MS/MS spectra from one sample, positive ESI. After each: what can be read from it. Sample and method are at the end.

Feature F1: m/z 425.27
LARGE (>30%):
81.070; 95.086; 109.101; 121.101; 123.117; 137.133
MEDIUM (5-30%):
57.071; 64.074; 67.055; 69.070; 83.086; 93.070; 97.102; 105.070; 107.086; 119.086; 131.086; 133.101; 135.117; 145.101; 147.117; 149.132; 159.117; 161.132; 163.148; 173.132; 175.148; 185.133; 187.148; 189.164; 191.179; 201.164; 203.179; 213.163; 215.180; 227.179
Small ions: 173.132 C13H17+, 161.132 C12H17+, 159.117 C12H15+, 149.132 C11H17+, 147.117 C11H15+, 145.101 C11H13+, 137.133 C10H17+, 135.117 C10H15+, 133.101 C10H13+, 131.086 C10H11+, 123.117 C9H15+, 119.086 C9H11+, 109.101 C8H13+, 107.086 C8H11+, 105.070 C8H9+, 97.102 C7H13+, 95.086 C7H11+, 93.070 C7H9+, 83.086 C6H11+, 81.070 C6H9+, 69.070 C5H9+, 67.055 C5H7+. Retention time: 6.9 min.

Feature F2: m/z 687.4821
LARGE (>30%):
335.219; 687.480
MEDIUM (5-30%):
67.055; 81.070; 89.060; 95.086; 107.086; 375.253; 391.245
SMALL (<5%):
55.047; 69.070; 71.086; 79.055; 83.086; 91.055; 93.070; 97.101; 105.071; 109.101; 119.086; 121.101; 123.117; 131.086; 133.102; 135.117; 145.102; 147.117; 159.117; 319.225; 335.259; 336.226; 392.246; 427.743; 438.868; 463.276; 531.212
Small ions: 147.117 C11H15+, 133.102 C10H13+, 119.086 C9H11+, 109.101 C8H13+, 107.086 C8H11+, 95.086 C7H11+, 93.070 C7H9+, 89.060 C4H9O2+, 81.070 C6H9+, 69.070 C5H9+. Often a marker: 89.060 (polyethylene glycol unit); isomers are possible. Retention time: 7.2 min.

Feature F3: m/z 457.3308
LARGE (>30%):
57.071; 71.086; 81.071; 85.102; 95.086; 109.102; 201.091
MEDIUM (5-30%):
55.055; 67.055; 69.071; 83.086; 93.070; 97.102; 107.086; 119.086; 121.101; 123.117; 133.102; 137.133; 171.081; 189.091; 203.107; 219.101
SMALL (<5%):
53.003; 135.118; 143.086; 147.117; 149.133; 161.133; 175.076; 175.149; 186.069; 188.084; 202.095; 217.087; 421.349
Small ions: 137.133 C10H17+, 133.102 C10H13+, 123.117 C9H15+, 119.086 C9H11+, 109.102 C8H13+, 107.086 C8H11+, 97.102 C7H13+, 95.086 C7H11+, 93.070 C7H9+, 85.102 C6H13+, 83.086 C6H11+, 81.071 C6H9+. Retention time: 7.5 min.

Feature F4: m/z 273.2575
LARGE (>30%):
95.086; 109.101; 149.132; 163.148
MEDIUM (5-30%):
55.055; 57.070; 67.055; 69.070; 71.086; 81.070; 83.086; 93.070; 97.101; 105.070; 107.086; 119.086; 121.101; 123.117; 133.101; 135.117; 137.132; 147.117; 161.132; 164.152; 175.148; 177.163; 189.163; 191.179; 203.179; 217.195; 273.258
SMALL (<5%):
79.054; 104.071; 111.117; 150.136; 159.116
Small ions: 149.132 C11H17+, 137.132 C10H17+, 135.117 C10H15+, 133.101 C10H13+, 123.117 C9H15+, 119.086 C9H11+, 109.101 C8H13+, 107.086 C8H11+, 105.070 C8H9+, 97.101 C7H13+, 95.086 C7H11+, 93.070 C7H9+, 83.086 C6H11+, 81.070 C6H9+, 71.086 C5H11+, 69.070 C5H9+, 67.055 C5H7+, 57.070 C4H9+, 55.055 C4H7+. Retention time: 7.6 min.

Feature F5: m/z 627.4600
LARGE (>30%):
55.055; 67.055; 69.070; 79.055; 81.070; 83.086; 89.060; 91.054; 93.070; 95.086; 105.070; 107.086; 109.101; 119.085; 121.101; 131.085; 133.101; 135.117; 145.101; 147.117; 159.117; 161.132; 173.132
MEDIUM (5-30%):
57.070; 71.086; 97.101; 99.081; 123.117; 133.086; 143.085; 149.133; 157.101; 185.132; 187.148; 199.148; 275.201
Small ions: 161.132 C12H17+, 159.117 C12H15+, 157.101 C12H13+, 149.133 C11H17+, 147.117 C11H15+, 143.085 C11H11+, 135.117 C10H15+, 133.101 C10H13+, 133.086 C6H13O3+, 131.085 C10H11+, 123.117 C9H15+, 119.085 C9H11+, 109.101 C8H13+, 107.086 C8H11+, 105.070 C8H9+, 99.081 C6H11O+, 97.101 C7H13+, 95.086 C7H11+, 93.070 C7H9+, 91.054 C7H7+, 89.060 C4H9O2+, 83.086 C6H11+, 81.070 C6H9+, 79.055 C6H7+, 71.086 C5H11+, 69.070 C5H9+, 67.055 C5H7+, 57.070 C4H9+. Often a marker: 133.086 (polyethylene glycol unit), 91.054 (benzyl or tropylium), 89.060 (polyethylene glycol unit); isomers are possible. Retention time: 7.7 min.

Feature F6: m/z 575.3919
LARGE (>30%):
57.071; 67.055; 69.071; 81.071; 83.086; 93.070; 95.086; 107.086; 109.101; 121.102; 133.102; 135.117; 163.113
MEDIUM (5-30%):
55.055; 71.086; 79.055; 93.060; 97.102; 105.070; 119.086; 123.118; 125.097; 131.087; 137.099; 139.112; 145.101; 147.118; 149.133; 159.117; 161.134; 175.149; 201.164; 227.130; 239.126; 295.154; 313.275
Small ions: 163.113 C11H15O+, 159.117 C12H15+, 149.133 C11H17+, 147.118 C11H15+, 145.101 C11H13+, 139.112 C9H15O+, 135.117 C10H15+, 125.097 C8H13O+, 123.118 C9H15+, 109.101 C8H13+, 107.086 C8H11+, 105.070 C8H9+, 97.102 C7H13+, 95.086 C7H11+, 93.070 C7H9+, 81.071 C6H9+, 79.055 C6H7+. Retention time: 7.8 min.

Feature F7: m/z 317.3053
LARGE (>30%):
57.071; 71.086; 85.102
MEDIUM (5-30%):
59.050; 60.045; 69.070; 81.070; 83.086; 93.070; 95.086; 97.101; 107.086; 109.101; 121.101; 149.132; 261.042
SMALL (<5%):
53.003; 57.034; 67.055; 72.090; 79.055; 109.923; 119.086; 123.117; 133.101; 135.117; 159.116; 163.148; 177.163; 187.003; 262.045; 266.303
Small ions: 109.101 C8H13+, 107.086 C8H11+, 97.101 C7H13+, 95.086 C7H11+, 93.070 C7H9+, 85.102 C6H13+, 83.086 C6H11+, 81.070 C6H9+, 71.086 C5H11+, 69.070 C5H9+, 60.045 C2H6NO+. Retention time: 7.9 min.

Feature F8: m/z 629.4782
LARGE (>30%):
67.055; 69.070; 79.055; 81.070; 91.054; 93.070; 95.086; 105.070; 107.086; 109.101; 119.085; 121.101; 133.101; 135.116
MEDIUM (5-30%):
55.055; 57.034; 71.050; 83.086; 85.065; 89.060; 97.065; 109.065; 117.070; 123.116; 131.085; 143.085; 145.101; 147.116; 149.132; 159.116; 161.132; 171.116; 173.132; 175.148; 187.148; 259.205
Small ions: 143.085 C11H11+, 133.101 C10H13+, 119.085 C9H11+, 117.070 C9H9+, 109.101 C8H13+, 109.065 C7H9O+, 107.086 C8H11+, 105.070 C8H9+, 97.065 C6H9O+, 95.086 C7H11+, 93.070 C7H9+, 91.054 C7H7+, 89.060 C4H9O2+, 85.065 C5H9O+, 83.086 C6H11+, 81.070 C6H9+, 79.055 C6H7+, 71.050 C4H7O+, 69.070 C5H9+, 67.055 C5H7+, 57.034 C3H5O+, 55.055 C4H7+. Often a marker: 91.054 (benzyl or tropylium), 89.060 (polyethylene glycol unit); isomers are possible. Retention time: 8.1 min.

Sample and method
Organism or sample type: Euphorbiaceae
Instrument: Q-Exactive Plus
Study design: Crude ethyl acetate extracts of many endemic New Caledonian Euphorbiaceae plant specimens were profiled by untargeted LC-MS/MS for biodiversity and natural product discovery. Each run is a different specimen extract.
Preparation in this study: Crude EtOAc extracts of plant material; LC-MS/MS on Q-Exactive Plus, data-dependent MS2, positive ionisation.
Method: Q-Exactive Plus, ddMS2, positive mode
Setting: New Caledonia
Material: plant crude extract
Extract: ethyl acetate
Study: New Caledonian Euphorbiaceae part2
